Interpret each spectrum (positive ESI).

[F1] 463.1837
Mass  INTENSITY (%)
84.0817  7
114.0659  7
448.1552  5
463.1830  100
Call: Composition C24H28N2NaO6+; not identified further. Another ion of the same compound would help confirm this. Eluted at 4.0 min.

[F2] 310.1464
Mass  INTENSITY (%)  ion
100.0210  25  C4H6NS+
105.0003  7  C3H5O2S+
146.0257  100  C5H8NO2S+ loss of C11H16O
147.0328  7
148.0220  8
310.1461  55  C16H24NO3S+ (precursor)
Call: Tentative composition C16H24NO3S+. Eluted at 2.4 min.
Possible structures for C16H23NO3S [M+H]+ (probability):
- 16% CCC(C)(C)c1ccc(OCC2NC(C(=O)O)CS2)cc1
- 6% Cc1ccc(C(C)(C)C)c(OCC2NC(C(=O)O)CS2)c1
- 78% not listed

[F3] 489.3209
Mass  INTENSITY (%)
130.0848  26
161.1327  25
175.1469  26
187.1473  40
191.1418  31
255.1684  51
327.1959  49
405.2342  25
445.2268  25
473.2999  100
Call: Tentative composition C29H45O6+. Some main peaks are unassigned, so the spectrum may be mixed. Eluted at 4.9 min.

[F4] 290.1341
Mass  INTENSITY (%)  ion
84.0810  31  C5H10N+
87.0444  17  C4H7O2+
95.0599  19  C5H7N2+ loss of C6H13NO6
118.0847  15  C5H12NO2+ loss of C6H8N2O4
128.0793  14
130.0850  18  C6H12NO2+ loss of C5H8N2O4
144.0654  14  C6H10NO3+ loss of C5H10N2O3
146.0913  74  C5H12N3O2+ loss of C6H8O4
200.1009  22  C8H14N3O3+ loss of C3H6O3
290.1334  100  C11H20N3O6+ (precursor)
Call: Tentative composition C11H20N3O6+. Eluted at 0.3 min.

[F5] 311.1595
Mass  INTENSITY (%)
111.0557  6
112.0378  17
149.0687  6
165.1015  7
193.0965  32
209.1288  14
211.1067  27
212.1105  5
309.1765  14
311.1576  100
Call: Mass differences fit C6H10O4 to 165.1015. Small ions: 165.1015 C9H13N2O+. Formula: undetermined. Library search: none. Eluted at 2.7 min.

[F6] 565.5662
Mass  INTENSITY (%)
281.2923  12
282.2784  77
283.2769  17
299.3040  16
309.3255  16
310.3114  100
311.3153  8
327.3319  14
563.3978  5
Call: Composition C36H73N2O2+; not identified further. Eluted at 10.2 min.

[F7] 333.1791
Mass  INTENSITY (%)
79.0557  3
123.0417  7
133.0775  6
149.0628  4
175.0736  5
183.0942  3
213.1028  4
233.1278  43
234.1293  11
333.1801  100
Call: Formula candidates: C14H31NaO5P+ 0.08. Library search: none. Eluted at 2.9 min.

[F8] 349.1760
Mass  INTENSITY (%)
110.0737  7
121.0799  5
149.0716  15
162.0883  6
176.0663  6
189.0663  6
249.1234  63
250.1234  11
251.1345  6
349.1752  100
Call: Tentative composition C18H25N2O5+. This scan alone may not settle the call. Eluted at 2.9 min.

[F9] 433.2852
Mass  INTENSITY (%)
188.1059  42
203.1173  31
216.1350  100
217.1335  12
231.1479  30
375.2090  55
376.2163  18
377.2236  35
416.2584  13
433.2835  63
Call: Composition C28H37N2O2+; not identified further. This scan alone may not settle the call. Eluted at 8.8 min.

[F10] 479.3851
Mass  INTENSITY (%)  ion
126.0903  6  C7H12NO+
408.3264  26
409.3283  8
425.3524  49  C28H45N2O+ loss of 3 H2O
426.3529  19
443.3616  58  C28H47N2O2+ loss of 2 H2O
444.3678  15
461.3696  24  C28H49N2O3+ loss of H2O
462.3786  16  C28H50N2O3+•
479.3826  100  C28H51N2O4+ (precursor)
Call: Likely Putrescine-CA, CC(CCC(=O)NCCCCN)C1CCC2C3C(O)CC4CC(O)CCC4(C)C3CC(O)C12C or a close isomer (C28H50N2O4, [M+H]+). Class: Steroids and steroid derivatives. Eluted at 4.4 min.
Possible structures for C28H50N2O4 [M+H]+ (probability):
- 48% Putrescine-CA, CC(CCC(=O)NCCCCN)C1CCC2C3C(O)CC4CC(O)CCC4(C)C3CC(O)C12C
- 3% CC(CCC(=O)NCCCCN)C1CCC2C3C(O)C(O)C4CC(O)CCC4(C)C3CCC12C (in silico)
- 49% not listed

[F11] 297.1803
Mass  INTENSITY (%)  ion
136.0749  5  C8H10NO+ loss of C7H15NO3
179.1134  6
197.1279  11  C10H17N2O2+ loss of C5H8O2
279.1794  4
297.1805  100  C15H25N2O4+ (precursor)
Call: Ion C15H25N2O4+, likely [M+H]+ of C15H24N2O4; structure open. Eluted at 2.8 min.

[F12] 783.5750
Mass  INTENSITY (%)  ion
319.2407  3
337.2525  36  C24H33O+
338.2542  7
339.2672  3
355.2624  100  C24H35O2+
356.2663  27
357.2781  44  C24H37O2+
358.2827  8
373.2733  48  C24H37O3+
374.2754  15
Call: Tentatively CC(CCC(=O)O)C1CCC2C3C(O)CC4CC(OC(=O)CCC(C)C5CCC6C7C(O)CC8CC(O)CCC8(C)C7CC(O)C56C)CCC4(C)C3CCC12C or a related isomer (C48H78O8, [M+H]+). Eluted at 6.1 min.
Possible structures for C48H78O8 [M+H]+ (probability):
- 38% CC(CCC(=O)O)C1CCC2C3C(O)CC4CC(OC(=O)CCC(C)C5CCC6C7C(O)CC8CC(O)CCC8(C)C7CC(O)C56C)CCC4(C)C3CCC12C
- 10% CC(CCC(=O)OC1CCC2(C)C(C1)CC(O)C1C2CC(O)C2(C)C(C(C)CCC(=O)O)CCC12)C1CCC2C3CCC4CC(O)CCC4(C)C3CC(O)C12C
- 7% CC(CCC(=O)OC1CCC2(C)C(C1)CC(O)C1C2CC(O)C2(C)C(C(C)CCC(=O)O)CCC12)C1CCC2C3C(O)CC4CC(O)CCC4(C)C3CCC12C
- 45% not listed

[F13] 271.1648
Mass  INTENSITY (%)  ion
80.0497  6  C5H6N+ loss of C8H17NO4
94.0672  9
101.0590  5  C5H9O2+ loss of C8H14N2O2
108.0812  6
126.0905  4  C7H12NO+ loss of C6H11NO3
136.0731  19
154.0863  11  C8H12NO2+ loss of C5H11NO2
171.1131  5
253.1581  5
271.1649  100  C13H23N2O4+ (precursor)
Call: Ion C13H23N2O4+, likely [M+H]+ of C13H22N2O4; structure open. This scan alone may not settle the call. Eluted at 2.1 min.

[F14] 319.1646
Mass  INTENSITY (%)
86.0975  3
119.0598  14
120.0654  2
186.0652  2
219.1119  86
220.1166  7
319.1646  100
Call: Formula candidates: C17H23N2O4+ 0.63. Under C17H23N2O4+: peaks explained: 219.1119 C12H15N2O2+, 119.0598 C7H7N2+. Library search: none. Eluted at 2.6 min.

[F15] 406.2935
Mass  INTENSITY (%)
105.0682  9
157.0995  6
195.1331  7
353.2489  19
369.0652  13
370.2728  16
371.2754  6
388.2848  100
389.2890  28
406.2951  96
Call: Composition C24H40NO4+; not identified further. This scan alone may not settle the call. Eluted at 4.1 min.

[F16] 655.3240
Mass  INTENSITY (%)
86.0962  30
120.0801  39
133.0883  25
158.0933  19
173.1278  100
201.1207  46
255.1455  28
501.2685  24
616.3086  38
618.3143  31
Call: Small ions: 120.0801 C8H10N+, 86.0962 C5H12N+. Often a marker: 120.0801 (phenylalanine immonium), 86.0962 (leucine or isoleucine immonium); isomers are possible. Formula: undetermined. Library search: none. Eluted at 3.5 min.

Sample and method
Source: Mus musculus
MS platform: maXis
Sample metadata: material: fecal pellet; treatment: DREADD stimulation; method: C18 UHPLC maXis positive; time: post-injection day 5; latitude and longitude as deposited: 34.15 N, 118.14 W; genotype: ChAT-Cre; extract: 50% methanol
Dataset: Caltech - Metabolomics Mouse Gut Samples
Tags: mouse, fecal, cecum
